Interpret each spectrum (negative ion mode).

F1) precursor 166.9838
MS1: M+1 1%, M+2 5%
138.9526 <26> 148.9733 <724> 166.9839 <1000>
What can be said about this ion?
Probably not a sample metabolite as such: iron adduct ion, FeC3H11O2S-. RT 1908 s.

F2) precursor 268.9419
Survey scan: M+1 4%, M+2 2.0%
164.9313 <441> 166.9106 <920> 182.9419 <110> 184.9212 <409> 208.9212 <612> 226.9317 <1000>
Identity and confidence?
Likely inorganic or metal-containing ion. RT 1910 s.

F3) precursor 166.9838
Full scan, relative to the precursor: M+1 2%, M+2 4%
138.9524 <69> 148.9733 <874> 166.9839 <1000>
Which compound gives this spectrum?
Probably not a sample metabolite as such: iron adduct ion, FeC3H11O2S-. A better scan would help confirm this. RT 1916 s.

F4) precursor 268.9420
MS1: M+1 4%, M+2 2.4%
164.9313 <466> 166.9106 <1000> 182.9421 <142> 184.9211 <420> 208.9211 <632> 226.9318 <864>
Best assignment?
Likely inorganic or metal-containing ion. RT 1917 s.

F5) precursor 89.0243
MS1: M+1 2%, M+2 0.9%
52.9763 <18> 59.0133 <468>[C2H3O2- (loss of CH2O)] 60.9926 <359>[CHO3- (loss of C2H4)] 75.0856 <22> 84.1197 <24> 89.0243 <1000>[C3H5O3- precursor]
Identity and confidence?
Likely formula C3H6O3 ([M-H]-, ion C3H5O3-). RT 1920 s.
Structure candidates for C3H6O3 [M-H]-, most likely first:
  3-hydroxypropionic acid, O=C(O)CCO, p=0.08
  oxetane-2,2-diol, OC1(O)CCO1, p=0.05
  Dihydroxyacetone, O=C(CO)CO, p=0.04
  3-(hydroxymethyl)oxiran-2-ol, OCC1OC1O, p=0.04
  not listed, p=0.79

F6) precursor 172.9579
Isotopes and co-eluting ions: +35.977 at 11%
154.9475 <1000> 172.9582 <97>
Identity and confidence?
Likely inorganic or metal-containing ion. RT 1923 s.

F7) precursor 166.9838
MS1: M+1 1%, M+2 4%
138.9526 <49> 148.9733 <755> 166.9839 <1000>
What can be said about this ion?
Probably not a sample metabolite as such: iron adduct ion, FeC3H11O2S-. A better scan would help confirm this. RT 1923 s.

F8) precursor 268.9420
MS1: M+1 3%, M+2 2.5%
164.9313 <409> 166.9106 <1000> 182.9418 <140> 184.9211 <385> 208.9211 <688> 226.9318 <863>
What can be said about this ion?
Likely inorganic or metal-containing ion. RT 1925 s.

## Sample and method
Species: Mus musculus
Instrument: Thermo Exactive Plus Orbitrap
Material: bone marrow-derived macrophages
Treatment: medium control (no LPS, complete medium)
Genotype: wild type
Method: HILIC, negative mode
Time: 9 h
This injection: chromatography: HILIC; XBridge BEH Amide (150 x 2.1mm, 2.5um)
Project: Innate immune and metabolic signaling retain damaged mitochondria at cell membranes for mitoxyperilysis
